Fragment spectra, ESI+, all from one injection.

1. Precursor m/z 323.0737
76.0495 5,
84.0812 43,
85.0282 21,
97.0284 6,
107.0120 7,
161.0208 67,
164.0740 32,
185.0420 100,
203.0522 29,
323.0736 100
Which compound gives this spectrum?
Neutral losses: C6H10O5 to 161.0208. Fragments with one fitting formula: 97.0284 C5H5O2+, 85.0282 C4H5O2+, 84.0812 C5H10N+. Often a marker: 84.0812 (lysine or pipecolate immonium); isomers are possible. Retention time: 85 s.

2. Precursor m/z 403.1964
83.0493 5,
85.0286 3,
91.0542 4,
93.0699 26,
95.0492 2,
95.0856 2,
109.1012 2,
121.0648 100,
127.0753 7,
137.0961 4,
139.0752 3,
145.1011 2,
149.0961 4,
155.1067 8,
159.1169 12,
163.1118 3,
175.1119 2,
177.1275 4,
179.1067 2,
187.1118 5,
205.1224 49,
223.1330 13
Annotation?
Ion C19H31O9+, likely [M+H]+ of C19H30O9; structure open. (p = 0.84). Retention time: 85 s.
Annotated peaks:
223.1330: C13H19O3+ (loss of C6H12O6)
205.1224: C13H17O2+ (loss of C6H14O7)
187.1118: C13H15O+
177.1275: C12H17O+
159.1169: C12H15+
155.1067: C9H15O2+
127.0753: C7H11O2+
121.0648: C8H9O+
93.0699: C7H9+
83.0493: C5H7O+

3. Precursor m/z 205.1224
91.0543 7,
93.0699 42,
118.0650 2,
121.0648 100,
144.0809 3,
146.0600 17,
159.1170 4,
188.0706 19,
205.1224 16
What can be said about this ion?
The ion is C13H17O2+. A better scan would help confirm this. (p = 0.98). Retention time: 85 s.
Annotated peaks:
205.1224: precursor
159.1170: C12H15+ (loss of CH2O2)
121.0648: C8H9O+ (loss of C5H8O)
93.0699: C7H9+ (loss of C6H8O2)
91.0543: C7H7+ (loss of C6H10O2)

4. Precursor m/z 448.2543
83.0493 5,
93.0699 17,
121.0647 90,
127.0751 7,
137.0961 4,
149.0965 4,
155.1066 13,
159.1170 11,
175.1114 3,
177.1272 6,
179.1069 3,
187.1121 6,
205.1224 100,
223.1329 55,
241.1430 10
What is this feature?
Ion formula probably C21H38NO9+. (p = 0.60). Retention time: 85 s.
Annotated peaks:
241.1430: C13H21O4+
223.1329: C13H19O3+
205.1224: C13H17O2+
187.1121: C13H15O+
177.1272: C12H17O+
159.1170: C12H15+
155.1066: C9H15O2+
137.0961: C9H13O+
127.0751: C7H11O2+
121.0647: C8H9O+
93.0699: C7H9+
83.0493: C5H7O+

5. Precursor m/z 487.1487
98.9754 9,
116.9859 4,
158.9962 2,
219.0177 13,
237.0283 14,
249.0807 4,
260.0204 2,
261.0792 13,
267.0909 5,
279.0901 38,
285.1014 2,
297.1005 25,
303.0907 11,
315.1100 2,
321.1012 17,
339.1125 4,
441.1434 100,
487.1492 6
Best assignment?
Neutral losses: CH2O2 to 441.1434. Formula candidates: C19H27N4O9S+ (100% of fragment height). Retention time: 86 s.

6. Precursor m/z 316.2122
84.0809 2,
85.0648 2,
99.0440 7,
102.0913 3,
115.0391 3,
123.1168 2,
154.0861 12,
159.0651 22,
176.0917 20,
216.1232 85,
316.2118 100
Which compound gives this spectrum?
Tentatively COC(=O)CCC(=O)OCCN1C(C)(C)CC(O)CC1(C)C (C16H29NO5, [M+H]+). (p = 0.65). Retention time: 89 s.
Possible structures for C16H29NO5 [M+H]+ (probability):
65% COC(=O)CCC(=O)OCCN1C(C)(C)CC(O)CC1(C)C
6% C=C(CC(=O)OC)OOCCN1C(C)(C)CC(O)CC1(C)C
3% COC(=O)CCC(=O)OCCN1C(C)(C)CCC(O)C1(C)C
26% not listed
Annotated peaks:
316.2118: precursor
216.1232: C10H18NO4+ (loss of C6H12O)
176.0917: C7H14NO4+ (loss of C9H16O)
159.0651: C7H11O4+ (loss of C9H19NO)
154.0861: C8H12NO2+ (loss of C8H18O3)
99.0440: C5H7O2+

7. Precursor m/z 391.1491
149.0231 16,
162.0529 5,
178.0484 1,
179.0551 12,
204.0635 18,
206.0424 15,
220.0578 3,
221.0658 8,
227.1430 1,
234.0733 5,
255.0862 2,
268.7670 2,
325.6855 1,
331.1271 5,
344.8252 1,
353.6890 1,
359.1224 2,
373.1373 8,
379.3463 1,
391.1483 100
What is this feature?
Neutral losses: H2O to 373.1373, C2H4O2 to 331.1271. Formula candidates: C15H29NaO8P+ (80% of fragment height). Retention time: 93 s.

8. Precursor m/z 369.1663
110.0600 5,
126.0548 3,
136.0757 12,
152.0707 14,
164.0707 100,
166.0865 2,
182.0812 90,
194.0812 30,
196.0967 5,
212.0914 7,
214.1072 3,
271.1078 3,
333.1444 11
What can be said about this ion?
Ion formula probably C17H25N2O7+. This ion alone may not settle the call. (p = 0.79). Retention time: 95 s.
Annotated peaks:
333.1444: C17H21N2O5+ (loss of 2 H2O)
212.0914: C10H14NO4+ (loss of C7H11NO3)
196.0967: C10H14NO3+ (loss of C7H11NO4)
194.0812: C10H12NO3+ (loss of C7H13NO4)
182.0812: C9H12NO3+ (loss of C8H13NO4)
164.0707: C9H10NO2+
152.0707: C8H10NO2+
136.0757: C8H10NO+
110.0600: C6H8NO+

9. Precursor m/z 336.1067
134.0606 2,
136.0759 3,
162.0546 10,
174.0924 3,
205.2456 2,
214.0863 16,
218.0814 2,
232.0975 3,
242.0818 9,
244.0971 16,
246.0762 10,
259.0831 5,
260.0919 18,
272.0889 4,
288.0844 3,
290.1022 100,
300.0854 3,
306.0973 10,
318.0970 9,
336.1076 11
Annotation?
Ion C16H18NO7+, likely [M+H]+ of C16H17NO7; structure open. (p = 0.72). Retention time: 96 s.
Possible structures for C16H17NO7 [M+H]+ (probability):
13% Salfredin A7, CC(C(=O)O)C1Cc2c(cc3c(c2O)CN(C(C)C(=O)O)C3=O)O1
3% CCN1C(=O)c2c(cc3c(c2O)OCO3)C2=CC(O)C(O)C(O)C21
84% not listed
Annotated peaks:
336.1076: precursor
318.0970: C16H16NO6+ (loss of H2O)
306.0973: C15H16NO6+ (loss of CH2O)
290.1022: C15H16NO5+ (loss of CH2O2)
260.0919: C14H14NO4+ (loss of C2H4O3)
246.0762: C13H12NO4+ (loss of C3H6O3)
244.0971: C14H14NO3+ (loss of C2H4O4)
242.0818: C14H12NO3+ (loss of C2H6O4)
214.0863: C13H12NO2+ (loss of C3H6O5)
162.0546: C9H8NO2+ (loss of C7H10O5)

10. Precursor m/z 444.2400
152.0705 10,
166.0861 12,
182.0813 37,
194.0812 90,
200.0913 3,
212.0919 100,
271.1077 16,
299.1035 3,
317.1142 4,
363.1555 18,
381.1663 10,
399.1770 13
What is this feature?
Formula candidates: C22H38NO6S+ (68% of fragment height); C25H34NO6+ (61% of fragment height). Retention time: 98 s.

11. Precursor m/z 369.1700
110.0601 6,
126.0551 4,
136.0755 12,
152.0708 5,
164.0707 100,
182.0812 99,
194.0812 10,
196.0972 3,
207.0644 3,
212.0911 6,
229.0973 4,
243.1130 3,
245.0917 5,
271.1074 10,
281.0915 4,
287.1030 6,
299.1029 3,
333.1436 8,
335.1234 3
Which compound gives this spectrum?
Fragments with one fitting formula: 152.0708 C8H10NO2+, 110.0601 C6H8NO+. Retention time: 100 s.

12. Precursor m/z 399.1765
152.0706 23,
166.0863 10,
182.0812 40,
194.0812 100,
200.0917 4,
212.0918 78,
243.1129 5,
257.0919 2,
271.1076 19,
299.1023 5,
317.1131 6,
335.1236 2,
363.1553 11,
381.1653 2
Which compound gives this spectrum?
Ion formula probably C18H27N2O8+. (p = 0.84). Retention time: 101 s.
Annotated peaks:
363.1553: C18H23N2O6+ (loss of 2 H2O)
317.1131: C16H17N2O5+ (loss of C2H10O3)
299.1023: C16H15N2O4+ (loss of C2H12O4)
271.1076: C15H15N2O3+ (loss of C3H12O5)
212.0918: C10H14NO4+ (loss of C8H13NO4)
200.0917: C9H14NO4+ (loss of C9H13NO4)
194.0812: C10H12NO3+
182.0812: C9H12NO3+
166.0863: C9H12NO2+
152.0706: C8H10NO2+

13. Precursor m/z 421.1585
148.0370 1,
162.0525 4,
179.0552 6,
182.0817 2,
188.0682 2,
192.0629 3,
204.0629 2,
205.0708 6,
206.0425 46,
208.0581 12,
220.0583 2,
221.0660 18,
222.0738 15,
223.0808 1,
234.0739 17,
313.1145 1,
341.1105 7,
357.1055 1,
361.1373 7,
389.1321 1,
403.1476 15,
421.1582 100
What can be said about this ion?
Ion formula probably C18H26N2NaO8+. (p = 0.60). Retention time: 102 s.
Annotated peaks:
421.1582: precursor
403.1476: C18H24N2NaO7+ (loss of H2O)
361.1373: C16H22N2NaO6+ (loss of C2H4O2)
234.0739: C10H13NNaO4+ (loss of C8H13NO4)
222.0738: C9H13NNaO4+ (loss of C9H13NO4)
221.0660: C8H13O7+
220.0583: C9H11NNaO4+
208.0581: C8H11NNaO4+
206.0425: C8H9NNaO4+
205.0708: C8H13O6+
192.0629: C8H11NNaO3+
179.0552: C6H11O6+
162.0525: C7H9NNaO2+

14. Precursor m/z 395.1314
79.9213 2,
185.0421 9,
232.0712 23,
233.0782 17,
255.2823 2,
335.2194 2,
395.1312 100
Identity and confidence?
[M+Na]+ of C17H24O9; probably Syringin, COc1cc(C=CCO)cc(OC)c1OC1OC(CO)C(O)C(O)C1O or a near isomer. Class: Organooxygen compounds. (p = 0.89). Retention time: 103 s.
Possible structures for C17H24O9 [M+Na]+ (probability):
89% Syringin, COc1cc(C=CCO)cc(OC)c1OC1OC(CO)C(O)C(O)C1O
11% not listed
Annotated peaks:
395.1312: precursor
233.0782: C11H14NaO4+ (loss of C6H10O5)
232.0712: C11H13NaO4+•
185.0421: C6H10NaO5+

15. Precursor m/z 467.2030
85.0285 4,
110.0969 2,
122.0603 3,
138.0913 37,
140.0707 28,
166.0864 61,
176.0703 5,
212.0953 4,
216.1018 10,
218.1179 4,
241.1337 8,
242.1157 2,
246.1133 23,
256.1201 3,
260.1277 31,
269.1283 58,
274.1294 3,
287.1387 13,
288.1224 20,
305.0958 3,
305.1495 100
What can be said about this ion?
Ion formula probably C22H31N2O9+. (p = 0.62). Retention time: 104 s.
Annotated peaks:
305.1495: C16H21N2O4+ (loss of C6H10O5)
288.1224: C16H18NO4+ (loss of C6H13NO5)
287.1387: C16H19N2O3+ (loss of C6H12O6)
269.1283: C16H17N2O2+ (loss of C6H14O7)
260.1277: C15H18NO3+
246.1133: C14H16NO3+
241.1337: C15H17N2O+
218.1179: C13H16NO2+
216.1018: C13H14NO2+
176.0703: C10H10NO2+
166.0864: C9H12NO2+
140.0707: C7H10NO2+
138.0913: C8H12NO+

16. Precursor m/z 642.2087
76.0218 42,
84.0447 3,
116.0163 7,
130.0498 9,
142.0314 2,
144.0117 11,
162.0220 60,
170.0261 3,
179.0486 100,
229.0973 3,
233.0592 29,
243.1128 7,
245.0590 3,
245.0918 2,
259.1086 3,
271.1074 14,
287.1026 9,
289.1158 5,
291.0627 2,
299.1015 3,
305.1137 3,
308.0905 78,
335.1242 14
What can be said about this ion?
Ion formula probably C26H36N5O12S+. Class: Carboxylic acids and derivatives. (p = 0.62). Retention time: 104 s.
Annotated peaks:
162.0220: C5H8NO3S+
144.0117: C5H6NO2S+
130.0498: C5H8NO3+
116.0163: C4H6NOS+
76.0218: C2H6NS+

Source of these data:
Organism or sample type: Cucumis melo (melon)
Instrument: Q Exactive
Treatment: Pseudomonas chlororaphis 1606 alone
Material: leaves
Time: 5 days
Study: bacterized leaves
